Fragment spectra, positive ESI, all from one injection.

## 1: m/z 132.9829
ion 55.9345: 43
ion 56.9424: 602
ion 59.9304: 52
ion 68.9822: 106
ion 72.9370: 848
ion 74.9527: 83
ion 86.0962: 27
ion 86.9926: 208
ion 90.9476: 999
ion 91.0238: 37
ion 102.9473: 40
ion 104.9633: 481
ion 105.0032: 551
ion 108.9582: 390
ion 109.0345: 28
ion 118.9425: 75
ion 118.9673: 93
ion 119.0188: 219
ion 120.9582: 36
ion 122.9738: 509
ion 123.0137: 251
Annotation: Likely inorganic or metal-containing ion. Confidence 0.80. RT = 65 s

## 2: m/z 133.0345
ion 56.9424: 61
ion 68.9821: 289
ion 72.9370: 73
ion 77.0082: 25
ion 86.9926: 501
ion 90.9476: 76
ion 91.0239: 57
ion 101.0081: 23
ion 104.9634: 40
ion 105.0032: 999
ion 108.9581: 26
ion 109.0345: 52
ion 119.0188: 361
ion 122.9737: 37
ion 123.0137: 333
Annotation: Likely magnesium adduct ion: MgC3H9O4+. Confidence 0.97. RT = 87 s

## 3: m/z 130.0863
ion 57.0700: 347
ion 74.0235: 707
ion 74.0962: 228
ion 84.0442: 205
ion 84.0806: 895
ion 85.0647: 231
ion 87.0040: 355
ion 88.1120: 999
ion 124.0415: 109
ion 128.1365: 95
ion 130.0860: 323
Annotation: C6H12NO2+; most likely C6H11NO2 as [M+H]+. No structure assigned. Confidence 0.71. RT = 356 s

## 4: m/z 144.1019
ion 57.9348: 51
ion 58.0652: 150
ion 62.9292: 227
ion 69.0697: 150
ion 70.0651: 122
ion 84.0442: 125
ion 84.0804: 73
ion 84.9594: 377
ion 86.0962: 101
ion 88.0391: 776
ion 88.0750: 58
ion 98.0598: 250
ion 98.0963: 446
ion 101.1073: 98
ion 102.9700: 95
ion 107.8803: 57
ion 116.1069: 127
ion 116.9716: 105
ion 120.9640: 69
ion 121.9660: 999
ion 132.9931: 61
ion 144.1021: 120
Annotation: Ion formula C7H14NO2+; adduct and structure open. Confidence 0.98. RT = 360 s

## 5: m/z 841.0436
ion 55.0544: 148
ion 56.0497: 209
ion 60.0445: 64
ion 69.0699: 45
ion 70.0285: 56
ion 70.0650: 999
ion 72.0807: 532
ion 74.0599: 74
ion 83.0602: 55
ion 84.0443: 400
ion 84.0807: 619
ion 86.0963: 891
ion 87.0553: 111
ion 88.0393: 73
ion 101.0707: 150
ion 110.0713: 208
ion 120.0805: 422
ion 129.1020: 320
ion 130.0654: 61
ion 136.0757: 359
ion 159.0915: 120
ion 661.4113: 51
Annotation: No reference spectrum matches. No confident formula. Fragments with one fitting formula: 136.0757 C8H10NO+, 129.1020 C6H13N2O+, 120.0805 C8H10N+, 86.0963 C5H12N+, 84.0807 C5H10N+, 84.0443 C4H6NO+, 72.0807 C4H10N+, 70.0650 C4H8N+. Possible markers: 136.0757 (tyrosine immonium), 120.0805 (phenylalanine immonium), 86.0963 (leucine or isoleucine immonium). RT = 363 s

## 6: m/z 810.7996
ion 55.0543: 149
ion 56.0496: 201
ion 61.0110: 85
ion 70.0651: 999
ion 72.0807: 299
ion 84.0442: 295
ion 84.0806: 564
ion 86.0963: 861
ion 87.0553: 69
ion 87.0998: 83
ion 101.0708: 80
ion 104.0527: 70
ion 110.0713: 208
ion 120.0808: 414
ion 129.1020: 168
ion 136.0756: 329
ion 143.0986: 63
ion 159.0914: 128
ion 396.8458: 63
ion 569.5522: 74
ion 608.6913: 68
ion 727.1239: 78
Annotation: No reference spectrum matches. No confident formula. Fragments with one fitting formula: 136.0756 C8H10NO+, 120.0808 C8H10N+, 110.0713 C5H8N3+, 86.0963 C5H12N+, 84.0806 C5H10N+, 84.0442 C4H6NO+, 72.0807 C4H10N+, 70.0651 C4H8N+. Possible markers: 136.0756 (tyrosine immonium), 120.0808 (phenylalanine immonium), 110.0713 (histidine immonium). RT = 364 s

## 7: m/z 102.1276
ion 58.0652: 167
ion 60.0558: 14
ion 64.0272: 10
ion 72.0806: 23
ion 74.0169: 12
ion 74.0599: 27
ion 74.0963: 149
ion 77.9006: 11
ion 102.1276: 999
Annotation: C6H16N+; most likely C6H15N as [M+H]+. No structure assigned. Class: Organonitrogen compounds. Confidence 0.89. RT = 438 s.
Possible structures for C6H15N [M+H]+ (probability): 0.44 Triethylamine, CCN(CC)CC; 0.56 other

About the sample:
Acquired on: Q Exactive
Study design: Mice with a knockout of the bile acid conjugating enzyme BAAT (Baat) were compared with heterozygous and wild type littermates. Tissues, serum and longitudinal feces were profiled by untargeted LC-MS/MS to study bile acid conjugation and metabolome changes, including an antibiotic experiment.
Run type: blank
Study: BAAT knockout mouse metabolome
